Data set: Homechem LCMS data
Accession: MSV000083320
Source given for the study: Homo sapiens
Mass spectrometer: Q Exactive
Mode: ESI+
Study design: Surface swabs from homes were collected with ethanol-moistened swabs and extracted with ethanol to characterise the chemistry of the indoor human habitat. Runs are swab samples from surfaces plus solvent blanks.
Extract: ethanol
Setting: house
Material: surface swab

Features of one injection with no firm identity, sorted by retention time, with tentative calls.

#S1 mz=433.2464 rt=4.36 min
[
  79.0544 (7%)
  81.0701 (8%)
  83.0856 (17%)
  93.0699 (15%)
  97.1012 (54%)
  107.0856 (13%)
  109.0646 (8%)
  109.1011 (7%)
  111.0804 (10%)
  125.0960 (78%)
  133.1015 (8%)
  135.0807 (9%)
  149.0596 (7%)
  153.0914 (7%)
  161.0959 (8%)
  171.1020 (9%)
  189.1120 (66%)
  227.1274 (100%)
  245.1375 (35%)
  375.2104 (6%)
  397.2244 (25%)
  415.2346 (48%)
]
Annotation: Reads as magnesium adduct ion (MgC18H39N3O5S+). Confidence 0.54.

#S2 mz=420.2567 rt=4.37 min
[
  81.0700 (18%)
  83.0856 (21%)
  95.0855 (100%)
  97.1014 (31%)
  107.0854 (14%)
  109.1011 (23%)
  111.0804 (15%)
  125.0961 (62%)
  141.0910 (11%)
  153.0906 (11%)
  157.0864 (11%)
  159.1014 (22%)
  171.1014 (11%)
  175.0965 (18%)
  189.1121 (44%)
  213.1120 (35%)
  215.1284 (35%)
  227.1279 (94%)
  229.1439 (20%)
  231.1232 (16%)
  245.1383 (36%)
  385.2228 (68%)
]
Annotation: Best ion formula, uncertain: C20H38NO8+.

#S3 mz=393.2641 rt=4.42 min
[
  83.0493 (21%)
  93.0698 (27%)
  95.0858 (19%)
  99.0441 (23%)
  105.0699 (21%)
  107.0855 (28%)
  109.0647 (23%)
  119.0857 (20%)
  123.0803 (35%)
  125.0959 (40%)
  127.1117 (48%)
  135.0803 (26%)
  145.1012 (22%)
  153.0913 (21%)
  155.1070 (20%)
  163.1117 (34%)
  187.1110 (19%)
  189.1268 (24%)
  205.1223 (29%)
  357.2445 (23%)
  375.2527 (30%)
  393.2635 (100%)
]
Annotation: Composition C23H37O5+; not identified further. A better scan would help confirm this. Confidence 0.96.

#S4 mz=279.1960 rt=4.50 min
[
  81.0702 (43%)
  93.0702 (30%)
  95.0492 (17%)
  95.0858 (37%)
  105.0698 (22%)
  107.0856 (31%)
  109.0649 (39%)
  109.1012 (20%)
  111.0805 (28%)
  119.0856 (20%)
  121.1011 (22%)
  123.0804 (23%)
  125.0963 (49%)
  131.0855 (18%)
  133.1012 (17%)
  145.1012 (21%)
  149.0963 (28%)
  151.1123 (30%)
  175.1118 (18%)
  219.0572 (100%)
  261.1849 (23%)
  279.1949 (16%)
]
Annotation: Composition C17H27O3+; not identified further. Confidence 1.00.

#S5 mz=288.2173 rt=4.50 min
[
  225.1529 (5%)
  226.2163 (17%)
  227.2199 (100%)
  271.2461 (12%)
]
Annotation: Composition C15H30NO4+; not identified further. A better scan would help confirm this. Much of the strong signal is not assigned to this ion.

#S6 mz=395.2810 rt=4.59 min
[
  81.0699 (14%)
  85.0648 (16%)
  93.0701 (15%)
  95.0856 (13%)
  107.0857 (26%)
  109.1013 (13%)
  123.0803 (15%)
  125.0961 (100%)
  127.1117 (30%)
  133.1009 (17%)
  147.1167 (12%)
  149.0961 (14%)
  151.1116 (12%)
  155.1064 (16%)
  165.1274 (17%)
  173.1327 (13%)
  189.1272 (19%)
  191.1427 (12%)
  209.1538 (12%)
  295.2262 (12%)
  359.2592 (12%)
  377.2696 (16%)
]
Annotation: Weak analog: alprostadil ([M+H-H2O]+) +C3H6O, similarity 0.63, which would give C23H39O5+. Tentative formulas, best first: C23H39O5+ 0.77; C24H35N4O+ 0.22. Neutral losses: H2O to 377.2696, 2 H2O to 359.2592. By mass alone: 165.1274 C11H17O+, 133.1009 C10H13+, 127.1117 C8H15O+, 125.0961 C8H13O+, 123.0803 C8H11O+, 107.0857 C8H11+, 93.0701 C7H9+, 85.0648 C5H9O+.

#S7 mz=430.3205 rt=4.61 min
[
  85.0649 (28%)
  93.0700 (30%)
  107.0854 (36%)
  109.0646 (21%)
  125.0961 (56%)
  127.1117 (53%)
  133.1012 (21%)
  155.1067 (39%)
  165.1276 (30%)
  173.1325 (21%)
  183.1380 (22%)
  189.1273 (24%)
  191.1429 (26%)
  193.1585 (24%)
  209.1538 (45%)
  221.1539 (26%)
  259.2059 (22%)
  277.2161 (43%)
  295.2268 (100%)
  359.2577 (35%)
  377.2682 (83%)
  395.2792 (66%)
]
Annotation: By mass alone: 165.1276 C11H17O+, 155.1067 C9H15O2+, 127.1117 C8H15O+, 125.0961 C8H13O+, 109.0646 C7H9O+, 107.0854 C8H11+, 93.0700 C7H9+, 85.0649 C5H9O+.

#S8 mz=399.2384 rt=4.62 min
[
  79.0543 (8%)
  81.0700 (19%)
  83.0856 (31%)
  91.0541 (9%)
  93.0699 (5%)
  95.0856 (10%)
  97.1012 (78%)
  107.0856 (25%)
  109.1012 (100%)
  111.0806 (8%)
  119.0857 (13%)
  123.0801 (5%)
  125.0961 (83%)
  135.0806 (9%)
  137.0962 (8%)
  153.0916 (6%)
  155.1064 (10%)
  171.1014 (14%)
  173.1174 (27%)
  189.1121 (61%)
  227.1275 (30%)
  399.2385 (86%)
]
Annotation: C21H35O7+; most likely C21H34O7 as [M+H]+. No structure assigned. Confidence 0.74.

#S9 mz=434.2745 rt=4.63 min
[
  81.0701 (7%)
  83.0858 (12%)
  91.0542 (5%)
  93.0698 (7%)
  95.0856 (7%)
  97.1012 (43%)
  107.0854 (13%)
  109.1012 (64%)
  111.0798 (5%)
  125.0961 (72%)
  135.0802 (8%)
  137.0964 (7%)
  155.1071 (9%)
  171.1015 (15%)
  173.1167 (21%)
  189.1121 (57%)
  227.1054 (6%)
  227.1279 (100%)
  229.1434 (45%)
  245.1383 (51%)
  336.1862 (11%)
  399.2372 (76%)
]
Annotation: C21H40NO8+; most likely C21H36O8 as [M+NH4]+. No structure assigned. Confidence 0.97.

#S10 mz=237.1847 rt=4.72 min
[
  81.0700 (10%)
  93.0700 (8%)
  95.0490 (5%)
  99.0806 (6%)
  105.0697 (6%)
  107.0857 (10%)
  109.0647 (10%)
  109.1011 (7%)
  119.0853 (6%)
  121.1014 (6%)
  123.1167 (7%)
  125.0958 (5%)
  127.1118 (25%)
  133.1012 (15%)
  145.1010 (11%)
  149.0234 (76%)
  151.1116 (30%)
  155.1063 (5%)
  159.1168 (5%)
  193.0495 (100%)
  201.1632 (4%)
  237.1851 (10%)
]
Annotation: C15H25O2+; most likely C15H24O2 as [M+H]+. No structure assigned. Much of the strong signal is not assigned to this ion.

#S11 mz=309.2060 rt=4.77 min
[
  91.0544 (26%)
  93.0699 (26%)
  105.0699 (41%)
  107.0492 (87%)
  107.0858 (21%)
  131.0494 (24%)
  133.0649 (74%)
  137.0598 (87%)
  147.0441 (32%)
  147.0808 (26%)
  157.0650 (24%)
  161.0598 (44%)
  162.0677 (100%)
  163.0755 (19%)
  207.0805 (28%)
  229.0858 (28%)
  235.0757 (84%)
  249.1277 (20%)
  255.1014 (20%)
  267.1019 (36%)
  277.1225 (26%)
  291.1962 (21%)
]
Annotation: Best ion formula, uncertain: C18H29O4+. Confidence 0.79.

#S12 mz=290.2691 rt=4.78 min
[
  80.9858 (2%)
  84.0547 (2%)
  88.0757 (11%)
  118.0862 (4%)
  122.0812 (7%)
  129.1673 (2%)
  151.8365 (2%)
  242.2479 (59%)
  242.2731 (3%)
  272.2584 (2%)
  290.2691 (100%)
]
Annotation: C16H36NO3+; most likely C16H35NO3 as [M+H]+. No structure assigned. Confidence 0.79.
Structure candidates for C16H35NO3 [M+H]+, most likely first: N,N-bis(2-hydroxyethyl)dodecan-1-amine oxide, CCCCCCCCCCCC[N+]([O-])(CCO)CCO: 46%; none of these: 54%

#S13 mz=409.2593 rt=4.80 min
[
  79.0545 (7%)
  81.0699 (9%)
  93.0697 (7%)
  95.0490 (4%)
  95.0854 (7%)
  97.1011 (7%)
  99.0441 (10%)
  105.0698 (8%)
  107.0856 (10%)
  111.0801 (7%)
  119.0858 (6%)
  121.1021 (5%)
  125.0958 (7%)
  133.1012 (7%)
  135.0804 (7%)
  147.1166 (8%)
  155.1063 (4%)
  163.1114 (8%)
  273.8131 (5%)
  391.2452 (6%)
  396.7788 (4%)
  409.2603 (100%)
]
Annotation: Best ion formula, uncertain: C23H37O6+. Confidence 0.70.

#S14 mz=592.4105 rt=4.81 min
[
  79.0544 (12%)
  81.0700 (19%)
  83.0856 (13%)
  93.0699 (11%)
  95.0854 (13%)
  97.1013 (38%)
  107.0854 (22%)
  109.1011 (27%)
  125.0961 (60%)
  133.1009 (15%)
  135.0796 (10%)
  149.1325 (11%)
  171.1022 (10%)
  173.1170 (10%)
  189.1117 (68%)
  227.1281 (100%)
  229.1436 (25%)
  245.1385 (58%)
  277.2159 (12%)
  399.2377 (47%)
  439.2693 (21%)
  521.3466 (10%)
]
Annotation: By mass alone: 133.1009 C10H13+, 125.0961 C8H13O+, 109.1011 C8H13+, 107.0854 C8H11+, 97.1013 C7H13+, 95.0854 C7H11+, 83.0856 C6H11+, 81.0700 C6H9+.

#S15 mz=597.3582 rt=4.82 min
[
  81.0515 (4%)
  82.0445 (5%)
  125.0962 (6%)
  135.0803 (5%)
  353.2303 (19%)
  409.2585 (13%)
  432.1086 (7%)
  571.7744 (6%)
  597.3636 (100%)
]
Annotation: Best ion formula, uncertain: C30H54NaO10+. A better scan would help confirm this. Confidence 0.54.

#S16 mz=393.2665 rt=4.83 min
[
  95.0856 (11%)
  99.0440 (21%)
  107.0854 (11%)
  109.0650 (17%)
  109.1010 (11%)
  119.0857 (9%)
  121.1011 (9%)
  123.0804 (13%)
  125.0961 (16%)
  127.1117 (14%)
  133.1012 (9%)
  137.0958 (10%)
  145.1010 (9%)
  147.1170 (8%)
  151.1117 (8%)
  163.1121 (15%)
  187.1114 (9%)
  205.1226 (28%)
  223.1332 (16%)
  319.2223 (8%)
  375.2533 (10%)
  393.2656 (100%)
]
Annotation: Best ion formula, uncertain: C23H37O5+. Confidence 0.78.

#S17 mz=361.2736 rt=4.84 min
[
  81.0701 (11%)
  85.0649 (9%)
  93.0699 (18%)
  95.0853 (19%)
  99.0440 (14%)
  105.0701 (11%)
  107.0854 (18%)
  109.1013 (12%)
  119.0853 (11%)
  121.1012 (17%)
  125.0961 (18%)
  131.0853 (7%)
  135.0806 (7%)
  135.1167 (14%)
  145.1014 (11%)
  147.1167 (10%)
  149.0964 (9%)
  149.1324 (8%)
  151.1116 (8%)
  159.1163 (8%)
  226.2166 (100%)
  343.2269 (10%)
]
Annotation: Composition C23H37O3+; not identified further. A better scan would help confirm this. Confidence 0.95.

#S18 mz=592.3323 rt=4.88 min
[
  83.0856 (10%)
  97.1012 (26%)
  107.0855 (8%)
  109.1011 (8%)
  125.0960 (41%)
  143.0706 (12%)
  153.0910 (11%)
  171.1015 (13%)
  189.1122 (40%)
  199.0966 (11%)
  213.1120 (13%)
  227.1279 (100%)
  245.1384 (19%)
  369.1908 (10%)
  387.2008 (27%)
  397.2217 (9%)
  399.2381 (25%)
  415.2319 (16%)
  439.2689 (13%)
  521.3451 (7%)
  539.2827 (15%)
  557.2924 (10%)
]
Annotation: Best ion formula, uncertain: C28H50NO12+.

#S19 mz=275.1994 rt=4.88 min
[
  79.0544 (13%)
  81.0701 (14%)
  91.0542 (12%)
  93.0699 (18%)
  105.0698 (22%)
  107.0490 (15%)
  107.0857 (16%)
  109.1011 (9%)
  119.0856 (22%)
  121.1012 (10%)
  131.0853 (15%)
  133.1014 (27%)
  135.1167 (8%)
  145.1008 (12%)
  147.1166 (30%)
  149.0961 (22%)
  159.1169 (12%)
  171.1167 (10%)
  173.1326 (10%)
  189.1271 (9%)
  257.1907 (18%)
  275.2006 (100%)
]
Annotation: Best ion formula, uncertain: C18H27O2+. A better scan would help confirm this. Confidence 0.55.

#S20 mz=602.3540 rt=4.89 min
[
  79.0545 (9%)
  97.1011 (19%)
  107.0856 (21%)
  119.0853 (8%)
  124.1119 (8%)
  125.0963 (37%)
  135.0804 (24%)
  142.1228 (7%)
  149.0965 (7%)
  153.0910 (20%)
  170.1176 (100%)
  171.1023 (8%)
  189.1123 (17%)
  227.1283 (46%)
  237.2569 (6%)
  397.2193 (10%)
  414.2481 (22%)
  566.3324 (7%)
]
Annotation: Best ion formula, uncertain: C30H52NO11+. Confidence 0.67.

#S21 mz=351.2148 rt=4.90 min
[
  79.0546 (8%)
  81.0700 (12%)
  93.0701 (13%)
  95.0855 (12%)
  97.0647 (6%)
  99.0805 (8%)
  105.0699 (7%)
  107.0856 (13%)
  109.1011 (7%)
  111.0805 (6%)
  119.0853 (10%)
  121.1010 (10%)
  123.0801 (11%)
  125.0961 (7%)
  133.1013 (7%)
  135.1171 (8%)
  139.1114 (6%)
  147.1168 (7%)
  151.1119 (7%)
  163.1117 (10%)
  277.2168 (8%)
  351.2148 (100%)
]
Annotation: Best ion formula, uncertain: C18H32NaO5+. Confidence 0.58.

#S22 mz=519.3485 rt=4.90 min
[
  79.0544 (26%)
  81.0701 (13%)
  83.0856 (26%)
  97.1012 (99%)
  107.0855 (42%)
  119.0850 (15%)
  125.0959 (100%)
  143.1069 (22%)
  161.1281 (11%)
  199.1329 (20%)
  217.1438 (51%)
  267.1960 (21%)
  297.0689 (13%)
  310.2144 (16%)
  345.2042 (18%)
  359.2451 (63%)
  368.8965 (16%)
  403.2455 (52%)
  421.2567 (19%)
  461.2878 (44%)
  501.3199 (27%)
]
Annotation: By mass alone: 143.1069 C8H15O2+, 125.0959 C8H13O+, 119.0850 C9H11+, 107.0855 C8H11+, 97.1012 C7H13+, 83.0856 C6H11+, 81.0701 C6H9+, 79.0544 C6H7+.
